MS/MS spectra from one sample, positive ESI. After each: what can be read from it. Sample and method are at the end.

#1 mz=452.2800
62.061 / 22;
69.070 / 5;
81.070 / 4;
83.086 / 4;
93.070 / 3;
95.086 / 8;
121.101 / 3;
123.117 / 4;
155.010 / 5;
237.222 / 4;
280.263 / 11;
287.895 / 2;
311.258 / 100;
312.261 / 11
Tentatively the lipid LPE 16:1 (C21H42NO7P, [M+H]+). Retention time: 342 s.
Peaks: m/z 62.061 C2H8NO+ | m/z 69.070 C5H9+ | m/z 81.070 C6H9+ | m/z 83.086 C6H11+ | m/z 95.086 C7H11+ | m/z 155.010 C3H8O5P+ | m/z 280.263 C18H34NO+ loss of C3H9O6P | m/z 311.258 C19H35O3+ loss of C2H8NO4P

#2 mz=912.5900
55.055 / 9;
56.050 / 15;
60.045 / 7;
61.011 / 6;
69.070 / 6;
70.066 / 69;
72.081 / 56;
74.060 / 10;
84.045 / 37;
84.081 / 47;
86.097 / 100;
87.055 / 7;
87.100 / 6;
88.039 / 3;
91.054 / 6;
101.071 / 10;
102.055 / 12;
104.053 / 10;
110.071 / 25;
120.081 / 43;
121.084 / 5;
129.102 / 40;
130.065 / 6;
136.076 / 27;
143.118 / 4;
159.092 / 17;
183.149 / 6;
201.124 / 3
Small ions: 159.092 C10H11N2+, 136.076 C8H10NO+, 130.065 C9H8N+, 129.102 C6H13N2O+, 120.081 C8H10N+, 110.071 C5H8N3+, 102.055 C4H8NO2+, 101.071 C4H9N2O+, 91.054 C7H7+, 87.055 C3H7N2O+, 86.097 C5H12N+, 84.081 C5H10N+, 84.045 C4H6NO+, 74.060 C3H8NO+, 72.081 C4H10N+, 70.066 C4H8N+, 69.070 C5H9+, 60.045 C2H6NO+, 56.050 C3H6N+, 55.055 C4H7+. Commonly read as 159.092 (tryptophan immonium), 136.076 (tyrosine immonium), 120.081 (phenylalanine immonium), though other structures fit. No confident formula. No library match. Retention time: 315 s.

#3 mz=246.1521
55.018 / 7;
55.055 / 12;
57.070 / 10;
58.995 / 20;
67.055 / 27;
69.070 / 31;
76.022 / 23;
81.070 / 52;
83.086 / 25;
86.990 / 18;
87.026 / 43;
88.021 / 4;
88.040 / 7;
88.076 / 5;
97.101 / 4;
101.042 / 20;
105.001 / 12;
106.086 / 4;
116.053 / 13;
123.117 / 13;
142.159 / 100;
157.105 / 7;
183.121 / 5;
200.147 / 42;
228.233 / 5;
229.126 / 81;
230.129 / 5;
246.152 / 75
Likely 2-octyl-1,3-thiazolidine-4-carboxylic acid, CCCCCCCCC1NC(C(=O)O)CS1 (C12H23NO2S, [M+H]+). Retention time: 258 s.
Structure candidates for C12H23NO2S [M+H]+, most likely first: 2-octyl-1,3-thiazolidine-4-carboxylic acid, CCCCCCCCC1NC(C(=O)O)CS1: 0.70 | none of these: 0.30
Peaks: m/z 55.018 C3H3O+ loss of C9H21NOS | m/z 55.055 C4H7+ loss of C8H17NO2S | m/z 57.070 C4H9+ from *CCCC | m/z 58.995 C2H3S+ loss of C10H21NO2 | m/z 67.055 C5H7+ loss of C7H17NO2S | m/z 69.070 C5H9+ loss of C7H15NO2S | m/z 76.022 C2H6NS+ loss of C10H18O2 | m/z 81.070 C6H9+ loss of C6H15NO2S | m/z 83.086 C6H11+ loss of C6H13NO2S | m/z 86.990 C3H3OS+ loss of C9H21NO | m/z 87.026 C4H7S+ loss of C8H17NO2 | m/z 88.040 C3H6NO2+ loss of C9H18S | m/z 88.076 C4H10NO+ loss of C8H14OS | m/z 101.042 C5H9S+ loss of C7H15NO2 | m/z 105.001 C3H5O2S+ loss of C9H19N | m/z 106.086 C4H12NO2+ loss of C8H12S | m/z 116.053 C5H10NS+ loss of C7H14O2 | m/z 123.117 C9H15+ loss of C3H9NO2S | m/z 142.159 C9H20N+ loss of C3H4O2S | m/z 157.105 C9H17S+ loss of C3H7NO2 | m/z 183.121 C11H19S+ loss of CH5NO2 | m/z 200.147 C11H22NS+ loss of CH2O2 | m/z 229.126 C12H21O2S+ loss of NH3 | m/z 246.152 C12H24NO2S+ precursor

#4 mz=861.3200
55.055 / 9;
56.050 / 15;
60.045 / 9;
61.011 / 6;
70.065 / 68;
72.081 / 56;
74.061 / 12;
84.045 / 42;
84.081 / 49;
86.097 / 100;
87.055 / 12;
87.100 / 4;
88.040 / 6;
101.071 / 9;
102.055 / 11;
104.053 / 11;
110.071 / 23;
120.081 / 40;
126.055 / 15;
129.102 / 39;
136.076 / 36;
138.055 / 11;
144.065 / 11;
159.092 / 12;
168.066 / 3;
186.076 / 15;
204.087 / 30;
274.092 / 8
Best ion formula, uncertain: C33H54N3O23+. What was isolated is the M+1 isotope of that ion. Retention time: 332 s.

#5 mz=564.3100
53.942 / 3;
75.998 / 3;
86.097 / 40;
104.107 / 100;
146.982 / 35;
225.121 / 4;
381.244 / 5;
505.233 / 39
Small ions: 104.107 C5H14NO+, 86.097 C5H12N+. Commonly read as 104.107 (choline), 86.097 (leucine or isoleucine immonium), though other structures fit. No confident formula. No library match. Retention time: 342 s.

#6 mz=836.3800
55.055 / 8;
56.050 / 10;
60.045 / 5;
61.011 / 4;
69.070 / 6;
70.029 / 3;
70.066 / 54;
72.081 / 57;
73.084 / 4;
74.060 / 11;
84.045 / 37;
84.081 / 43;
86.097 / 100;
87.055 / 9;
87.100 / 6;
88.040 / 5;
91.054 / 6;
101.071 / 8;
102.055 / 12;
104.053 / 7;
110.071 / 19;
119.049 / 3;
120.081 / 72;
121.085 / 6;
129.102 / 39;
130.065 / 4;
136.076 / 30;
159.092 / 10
Small ions: 159.092 C10H11N2+, 136.076 C8H10NO+, 129.102 C6H13N2O+, 120.081 C8H10N+, 110.071 C5H8N3+, 102.055 C4H8NO2+, 101.071 C4H9N2O+, 91.054 C7H7+, 87.055 C3H7N2O+, 86.097 C5H12N+, 84.081 C5H10N+, 84.045 C4H6NO+, 74.060 C3H8NO+, 72.081 C4H10N+, 70.066 C4H8N+, 69.070 C5H9+, 60.045 C2H6NO+, 56.050 C3H6N+, 55.055 C4H7+. Commonly read as 136.076 (tyrosine immonium), 120.081 (phenylalanine immonium), 110.071 (histidine immonium), though other structures fit. No confident formula. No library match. Retention time: 323 s.

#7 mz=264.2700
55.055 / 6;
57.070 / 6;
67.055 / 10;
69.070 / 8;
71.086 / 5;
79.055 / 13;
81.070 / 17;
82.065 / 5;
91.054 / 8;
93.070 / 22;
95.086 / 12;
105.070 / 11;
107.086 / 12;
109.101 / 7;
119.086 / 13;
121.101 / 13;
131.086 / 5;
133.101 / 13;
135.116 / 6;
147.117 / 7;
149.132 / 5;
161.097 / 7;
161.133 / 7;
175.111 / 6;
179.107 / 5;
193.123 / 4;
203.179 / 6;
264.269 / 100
Best ion formula, uncertain: C18H34N+. Retention time: 345 s.
Peaks: m/z 55.055 C4H7+ | m/z 57.070 C4H9+ | m/z 67.055 C5H7+ loss of C13H27N | m/z 69.070 C5H9+ loss of C13H25N | m/z 71.086 C5H11+ loss of C13H23N | m/z 79.055 C6H7+ loss of C12H27N | m/z 81.070 C6H9+ loss of C12H25N | m/z 82.065 C5H8N+ loss of C13H26 | m/z 91.054 C7H7+ loss of C11H27N | m/z 93.070 C7H9+ loss of C11H25N | m/z 95.086 C7H11+ loss of C11H23N | m/z 105.070 C8H9+ loss of C10H25N | m/z 107.086 C8H11+ loss of C10H23N | m/z 109.101 C8H13+ loss of C10H21N | m/z 119.086 C9H11+ loss of C9H23N | m/z 121.101 C9H13+ loss of C9H21N | m/z 133.101 C10H13+ loss of C8H21N | m/z 135.116 C10H15+ loss of C8H19N | m/z 149.132 C11H17+ loss of C7H17N | m/z 264.269 C18H34N+ precursor

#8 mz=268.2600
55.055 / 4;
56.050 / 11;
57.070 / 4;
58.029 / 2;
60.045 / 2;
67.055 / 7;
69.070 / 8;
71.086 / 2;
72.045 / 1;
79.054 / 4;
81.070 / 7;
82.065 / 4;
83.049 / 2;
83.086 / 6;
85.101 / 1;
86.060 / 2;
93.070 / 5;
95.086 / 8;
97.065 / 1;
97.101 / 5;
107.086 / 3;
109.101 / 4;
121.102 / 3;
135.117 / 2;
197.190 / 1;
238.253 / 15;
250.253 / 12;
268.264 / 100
Small ions: 67.055 C5H7+, 60.045 C2H6NO+, 58.029 C2H4NO+, 57.070 C4H9+, 56.050 C3H6N+, 55.055 C4H7+. No confident formula. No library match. Retention time: 328 s.

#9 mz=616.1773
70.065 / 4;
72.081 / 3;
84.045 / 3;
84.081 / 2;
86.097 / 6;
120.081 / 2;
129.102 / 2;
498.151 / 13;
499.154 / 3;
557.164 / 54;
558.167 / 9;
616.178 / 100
Small ions: 86.097 C5H12N+, 84.045 C4H6NO+, 70.065 C4H8N+. No confident formula. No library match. Retention time: 320 s.

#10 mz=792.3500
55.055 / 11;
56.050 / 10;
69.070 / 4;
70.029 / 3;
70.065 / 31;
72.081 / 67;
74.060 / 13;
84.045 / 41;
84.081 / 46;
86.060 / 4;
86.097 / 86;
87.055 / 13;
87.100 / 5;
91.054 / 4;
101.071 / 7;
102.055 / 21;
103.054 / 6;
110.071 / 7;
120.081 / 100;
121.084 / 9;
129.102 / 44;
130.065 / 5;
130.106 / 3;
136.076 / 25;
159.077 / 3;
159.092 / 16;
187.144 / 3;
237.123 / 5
Small ions: 159.092 C10H11N2+, 136.076 C8H10NO+, 130.065 C9H8N+, 129.102 C6H13N2O+, 120.081 C8H10N+, 110.071 C5H8N3+, 103.054 C8H7+, 102.055 C4H8NO2+, 101.071 C4H9N2O+, 87.055 C3H7N2O+, 86.097 C5H12N+, 84.081 C5H10N+, 84.045 C4H6NO+, 74.060 C3H8NO+, 72.081 C4H10N+, 70.065 C4H8N+, 56.050 C3H6N+, 55.055 C4H7+. Commonly read as 159.092 (tryptophan immonium), 136.076 (tyrosine immonium), 120.081 (phenylalanine immonium), though other structures fit. No confident formula. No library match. Retention time: 253 s.

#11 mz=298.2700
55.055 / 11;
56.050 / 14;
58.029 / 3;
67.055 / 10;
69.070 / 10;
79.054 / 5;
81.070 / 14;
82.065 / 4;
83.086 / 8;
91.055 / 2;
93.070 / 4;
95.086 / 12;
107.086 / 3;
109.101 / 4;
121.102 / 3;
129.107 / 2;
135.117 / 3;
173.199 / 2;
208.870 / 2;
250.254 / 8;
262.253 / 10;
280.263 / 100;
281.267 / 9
Small ions: 95.086 C7H11+, 83.086 C6H11+, 81.070 C6H9+, 69.070 C5H9+, 67.055 C5H7+, 56.050 C3H6N+, 55.055 C4H7+. No confident formula. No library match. Retention time: 322 s.

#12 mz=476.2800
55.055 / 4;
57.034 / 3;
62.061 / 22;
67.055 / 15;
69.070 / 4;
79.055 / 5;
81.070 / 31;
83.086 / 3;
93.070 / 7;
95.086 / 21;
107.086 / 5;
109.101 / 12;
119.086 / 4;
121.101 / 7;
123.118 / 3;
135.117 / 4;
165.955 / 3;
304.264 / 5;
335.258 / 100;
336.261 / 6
Tentatively the lipid LPE 18:3 (C23H42NO7P, [M+H]+). Retention time: 337 s.
Peaks: m/z 55.055 C4H7+ | m/z 62.061 C2H8NO+ | m/z 67.055 C5H7+ | m/z 79.055 C6H7+ | m/z 81.070 C6H9+ | m/z 93.070 C7H9+ | m/z 95.086 C7H11+ | m/z 107.086 C8H11+ | m/z 109.101 C8H13+ | m/z 121.101 C9H13+ | m/z 304.264 C20H34NO+ loss of C3H9O6P | m/z 335.258 C21H35O3+ loss of C2H8NO4P

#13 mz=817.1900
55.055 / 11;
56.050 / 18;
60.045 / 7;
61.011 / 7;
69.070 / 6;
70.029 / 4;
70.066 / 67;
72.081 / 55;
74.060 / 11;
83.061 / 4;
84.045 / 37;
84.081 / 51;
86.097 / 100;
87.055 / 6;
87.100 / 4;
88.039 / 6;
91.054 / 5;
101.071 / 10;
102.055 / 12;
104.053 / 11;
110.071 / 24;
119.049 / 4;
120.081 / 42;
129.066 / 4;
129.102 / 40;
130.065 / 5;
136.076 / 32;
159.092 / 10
Small ions: 159.092 C10H11N2+, 136.076 C8H10NO+, 130.065 C9H8N+, 129.102 C6H13N2O+, 120.081 C8H10N+, 110.071 C5H8N3+, 102.055 C4H8NO2+, 101.071 C4H9N2O+, 91.054 C7H7+, 88.039 C3H6NO2+, 87.055 C3H7N2O+, 86.097 C5H12N+, 84.081 C5H10N+, 84.045 C4H6NO+, 74.060 C3H8NO+, 72.081 C4H10N+, 70.066 C4H8N+, 69.070 C5H9+, 60.045 C2H6NO+, 56.050 C3H6N+, 55.055 C4H7+. Commonly read as 136.076 (tyrosine immonium), 120.081 (phenylalanine immonium), 110.071 (histidine immonium), though other structures fit. No confident formula. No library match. Retention time: 320 s.

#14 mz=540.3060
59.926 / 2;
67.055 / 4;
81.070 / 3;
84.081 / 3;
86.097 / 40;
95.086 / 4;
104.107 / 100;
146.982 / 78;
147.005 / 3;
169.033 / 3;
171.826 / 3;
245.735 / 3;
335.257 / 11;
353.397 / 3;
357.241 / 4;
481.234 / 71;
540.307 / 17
Tentatively the lipid LPC 18:3 (C26H48NO7P, [M+Na]+). Retention time: 339 s.
Peaks: m/z 86.097 C5H12N+ | m/z 95.086 C7H11+ | m/z 104.107 C5H14NO+ | m/z 146.982 C2H5NaO4P+ | m/z 335.257 C19H36NaO3+ | m/z 481.234 C23H39NaO7P+ loss of C3H9N | m/z 540.307 C26H48NNaO7P+ precursor

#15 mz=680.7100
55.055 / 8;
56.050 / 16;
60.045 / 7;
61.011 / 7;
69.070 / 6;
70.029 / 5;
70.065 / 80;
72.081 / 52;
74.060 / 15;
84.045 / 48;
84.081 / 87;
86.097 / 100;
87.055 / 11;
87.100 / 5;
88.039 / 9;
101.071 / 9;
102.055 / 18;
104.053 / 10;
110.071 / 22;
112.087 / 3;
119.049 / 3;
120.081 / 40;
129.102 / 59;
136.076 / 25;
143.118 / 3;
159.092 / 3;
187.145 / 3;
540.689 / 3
Small ions: 136.076 C8H10NO+, 129.102 C6H13N2O+, 120.081 C8H10N+, 110.071 C5H8N3+, 102.055 C4H8NO2+, 101.071 C4H9N2O+, 88.039 C3H6NO2+, 87.055 C3H7N2O+, 86.097 C5H12N+, 84.081 C5H10N+, 84.045 C4H6NO+, 74.060 C3H8NO+, 72.081 C4H10N+, 70.065 C4H8N+, 69.070 C5H9+, 60.045 C2H6NO+, 56.050 C3H6N+, 55.055 C4H7+. Commonly read as 136.076 (tyrosine immonium), 120.081 (phenylalanine immonium), 110.071 (histidine immonium), though other structures fit. No confident formula. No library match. Retention time: 259 s.

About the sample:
Source: Mus musculus
MS platform: Q Exactive
Method: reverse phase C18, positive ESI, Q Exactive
Extract: methanol-water (1:1)
Project: ABX 3D Mouse Plates 1-16
Keywords: 3DMouse
